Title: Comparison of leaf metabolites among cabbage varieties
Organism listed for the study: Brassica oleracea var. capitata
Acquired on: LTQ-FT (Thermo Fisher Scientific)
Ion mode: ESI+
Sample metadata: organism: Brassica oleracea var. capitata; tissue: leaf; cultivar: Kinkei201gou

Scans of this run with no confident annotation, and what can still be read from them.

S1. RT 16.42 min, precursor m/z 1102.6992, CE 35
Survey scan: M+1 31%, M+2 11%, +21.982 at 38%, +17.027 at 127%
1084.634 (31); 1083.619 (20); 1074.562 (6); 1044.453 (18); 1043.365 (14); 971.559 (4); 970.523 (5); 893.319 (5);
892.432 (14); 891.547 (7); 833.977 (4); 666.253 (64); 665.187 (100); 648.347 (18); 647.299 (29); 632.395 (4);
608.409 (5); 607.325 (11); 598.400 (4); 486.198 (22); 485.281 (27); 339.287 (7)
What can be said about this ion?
Composition C60H93N8O11+; not identified further. What was isolated is the M+1 isotope of that ion.

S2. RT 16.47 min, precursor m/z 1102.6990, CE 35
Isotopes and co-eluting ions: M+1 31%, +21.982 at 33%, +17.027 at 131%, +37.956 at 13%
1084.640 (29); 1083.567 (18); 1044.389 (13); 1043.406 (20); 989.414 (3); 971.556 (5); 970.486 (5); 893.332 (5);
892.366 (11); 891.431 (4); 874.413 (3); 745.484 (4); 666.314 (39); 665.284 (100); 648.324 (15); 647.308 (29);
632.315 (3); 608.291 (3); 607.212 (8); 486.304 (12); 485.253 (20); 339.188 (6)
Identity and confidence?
Tentatively Aureobasidin A, CCC(C)C1NC(=O)C2CCCN2C(=O)C(Cc2ccccc2)N(C)C(=O)C(Cc2ccccc2)NC(=O)C(C(C)C)N(C)C(=O)C(C(C)CC)OC(=O)C(C(C)(C)O)N(C)C(=O)C(CC(C)C)NC(=O)C(C(C)C)N(C)C1=O or a related isomer (C60H92N8O11, [M+H]+). Class: Peptidomimetics. What was isolated is the M+1 isotope of that ion. (p = 0.52)

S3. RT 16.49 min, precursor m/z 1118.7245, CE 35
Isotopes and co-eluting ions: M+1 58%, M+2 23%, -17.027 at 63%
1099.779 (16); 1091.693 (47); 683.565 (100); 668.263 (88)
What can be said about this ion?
Tentatively Aureobasidin A, CCC(C)C1NC(=O)C2CCCN2C(=O)C(Cc2ccccc2)N(C)C(=O)C(Cc2ccccc2)NC(=O)C(C(C)C)N(C)C(=O)C(C(C)CC)OC(=O)C(C(C)(C)O)N(C)C(=O)C(CC(C)C)NC(=O)C(C(C)C)N(C)C1=O or a related isomer (C60H92N8O11, [M+NH4]+). This ion alone may not settle the call. (p = 0.54)

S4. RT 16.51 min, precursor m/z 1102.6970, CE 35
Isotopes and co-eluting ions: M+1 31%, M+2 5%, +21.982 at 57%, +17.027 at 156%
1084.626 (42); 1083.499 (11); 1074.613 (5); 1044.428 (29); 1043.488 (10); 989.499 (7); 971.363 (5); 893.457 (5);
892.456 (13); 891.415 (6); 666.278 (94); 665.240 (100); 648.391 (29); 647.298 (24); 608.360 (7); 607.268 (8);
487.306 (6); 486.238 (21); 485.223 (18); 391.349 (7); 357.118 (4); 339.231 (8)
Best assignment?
Tentatively Aureobasidin A, CCC(C)C1NC(=O)C2CCCN2C(=O)C(Cc2ccccc2)N(C)C(=O)C(Cc2ccccc2)NC(=O)C(C(C)C)N(C)C(=O)C(C(C)CC)OC(=O)C(C(C)(C)O)N(C)C(=O)C(CC(C)C)NC(=O)C(C(C)C)N(C)C1=O or a related isomer (C60H92N8O11, [M+H]+). Class: Peptidomimetics. What was isolated is the M+1 isotope of that ion. (p = 0.52)

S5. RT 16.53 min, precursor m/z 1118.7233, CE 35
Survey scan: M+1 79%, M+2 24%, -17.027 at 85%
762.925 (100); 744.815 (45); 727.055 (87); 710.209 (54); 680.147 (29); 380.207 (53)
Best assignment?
Tentative composition C60H96N9O11+. This ion alone may not settle the call. Some main peaks are unassigned, so the spectrum may be mixed.

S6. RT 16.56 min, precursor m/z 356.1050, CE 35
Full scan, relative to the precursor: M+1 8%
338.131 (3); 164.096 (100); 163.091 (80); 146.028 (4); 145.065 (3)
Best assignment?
Tentative composition C16H19O9+. What was isolated is the M+1 isotope of that ion.

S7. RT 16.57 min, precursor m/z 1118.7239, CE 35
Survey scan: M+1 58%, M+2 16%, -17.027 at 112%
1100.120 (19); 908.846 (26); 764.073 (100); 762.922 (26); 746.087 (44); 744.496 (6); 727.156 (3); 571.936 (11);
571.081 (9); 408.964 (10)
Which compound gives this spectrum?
Composition C60H96N9O11+; not identified further. This ion alone may not settle the call. Some main peaks are unassigned, so the spectrum may be mixed.

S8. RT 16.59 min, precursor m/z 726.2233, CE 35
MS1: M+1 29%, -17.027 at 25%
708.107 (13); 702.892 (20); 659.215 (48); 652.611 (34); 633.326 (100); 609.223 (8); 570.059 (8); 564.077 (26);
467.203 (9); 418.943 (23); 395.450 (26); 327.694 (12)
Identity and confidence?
Composition C32H40NO18+; not identified further. This ion alone may not settle the call. Some main peaks are unassigned, so the spectrum may be mixed.

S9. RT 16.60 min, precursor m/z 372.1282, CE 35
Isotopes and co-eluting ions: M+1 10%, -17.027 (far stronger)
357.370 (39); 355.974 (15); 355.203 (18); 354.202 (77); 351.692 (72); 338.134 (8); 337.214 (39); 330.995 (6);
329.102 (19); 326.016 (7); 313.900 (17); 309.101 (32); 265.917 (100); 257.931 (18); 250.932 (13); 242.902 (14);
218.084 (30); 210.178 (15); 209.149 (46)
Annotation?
Composition C16H22NO9+; not identified further. This ion alone may not settle the call. Some main peaks are unassigned, so the spectrum may be mixed.

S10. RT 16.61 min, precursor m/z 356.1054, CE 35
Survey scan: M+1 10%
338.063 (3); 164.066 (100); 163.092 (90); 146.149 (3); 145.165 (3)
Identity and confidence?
Tentative composition C16H19O9+. What was isolated is the M+1 isotope of that ion.

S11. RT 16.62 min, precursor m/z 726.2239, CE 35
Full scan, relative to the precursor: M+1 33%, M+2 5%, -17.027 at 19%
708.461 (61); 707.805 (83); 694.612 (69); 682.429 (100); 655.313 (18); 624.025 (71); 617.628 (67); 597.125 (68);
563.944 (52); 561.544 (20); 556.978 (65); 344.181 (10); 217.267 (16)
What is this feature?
Composition C32H40NO18+; not identified further. This ion alone may not settle the call. Some main peaks are unassigned, so the spectrum may be mixed.

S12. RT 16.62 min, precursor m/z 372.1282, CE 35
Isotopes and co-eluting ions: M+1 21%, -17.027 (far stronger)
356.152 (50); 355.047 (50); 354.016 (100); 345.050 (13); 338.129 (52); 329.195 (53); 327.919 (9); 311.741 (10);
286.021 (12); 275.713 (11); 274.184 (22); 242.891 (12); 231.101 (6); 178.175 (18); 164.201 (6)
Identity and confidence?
Composition C16H22NO9+; not identified further. This ion alone may not settle the call. Some main peaks are unassigned, so the spectrum may be mixed.

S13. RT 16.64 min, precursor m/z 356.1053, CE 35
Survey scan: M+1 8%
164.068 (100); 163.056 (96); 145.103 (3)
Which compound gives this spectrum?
[M+H]+ of C16H18O9; probably Chlorogenic Acid, O=C(C=Cc1ccc(O)c(O)c1)OC1CC(O)(C(=O)O)CC(O)C1O or a near isomer. What was isolated is the M+1 isotope of that ion. (p = 0.80)

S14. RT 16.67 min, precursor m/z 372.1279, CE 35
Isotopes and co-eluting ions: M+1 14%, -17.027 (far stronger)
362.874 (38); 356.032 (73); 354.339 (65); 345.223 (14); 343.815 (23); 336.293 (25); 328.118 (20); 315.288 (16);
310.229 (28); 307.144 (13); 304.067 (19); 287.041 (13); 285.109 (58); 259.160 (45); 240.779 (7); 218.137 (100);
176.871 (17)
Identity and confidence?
Composition C16H22NO9+; not identified further. This ion alone may not settle the call. Some main peaks are unassigned, so the spectrum may be mixed.

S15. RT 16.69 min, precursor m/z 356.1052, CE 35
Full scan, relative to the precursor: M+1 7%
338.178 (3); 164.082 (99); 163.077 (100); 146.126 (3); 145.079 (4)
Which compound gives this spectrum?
Tentative composition C16H19O9+. What was isolated is the M+1 isotope of that ion.

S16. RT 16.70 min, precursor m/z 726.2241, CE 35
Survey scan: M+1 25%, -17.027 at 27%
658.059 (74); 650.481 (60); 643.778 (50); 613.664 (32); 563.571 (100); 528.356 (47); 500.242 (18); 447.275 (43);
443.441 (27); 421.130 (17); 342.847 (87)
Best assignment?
Composition C32H40NO18+; not identified further. This ion alone may not settle the call. Some main peaks are unassigned, so the spectrum may be mixed.

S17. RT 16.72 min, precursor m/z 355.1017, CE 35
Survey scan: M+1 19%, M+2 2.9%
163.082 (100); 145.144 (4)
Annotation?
Composition C16H19O9+; not identified further. This scan alone may not settle the call.

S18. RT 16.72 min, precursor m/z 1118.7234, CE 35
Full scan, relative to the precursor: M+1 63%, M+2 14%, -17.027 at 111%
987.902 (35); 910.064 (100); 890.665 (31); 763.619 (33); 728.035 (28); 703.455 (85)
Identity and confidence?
Tentative composition C60H96N9O11+. This ion alone may not settle the call. Some main peaks are unassigned, so the spectrum may be mixed.

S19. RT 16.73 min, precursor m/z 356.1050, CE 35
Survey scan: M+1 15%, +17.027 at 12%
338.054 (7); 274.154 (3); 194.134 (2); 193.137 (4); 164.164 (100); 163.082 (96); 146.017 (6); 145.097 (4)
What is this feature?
Tentative composition C16H19O9+. What was isolated is the M+1 isotope of that ion.

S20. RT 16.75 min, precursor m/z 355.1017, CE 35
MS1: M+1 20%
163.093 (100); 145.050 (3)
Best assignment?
Composition C16H19O9+; not identified further. This scan alone may not settle the call. Some main peaks are unassigned, so the spectrum may be mixed.

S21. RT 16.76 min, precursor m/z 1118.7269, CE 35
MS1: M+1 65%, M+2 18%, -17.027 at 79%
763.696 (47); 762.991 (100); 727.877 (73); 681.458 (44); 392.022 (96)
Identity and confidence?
Tentative composition C60H96N9O11+. This ion alone may not settle the call. (p = 0.73)

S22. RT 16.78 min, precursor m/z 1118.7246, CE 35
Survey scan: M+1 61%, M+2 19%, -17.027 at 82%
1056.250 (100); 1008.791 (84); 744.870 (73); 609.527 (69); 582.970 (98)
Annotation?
Tentative composition C60H96N9O11+. This ion alone may not settle the call. Some main peaks are unassigned, so the spectrum may be mixed.
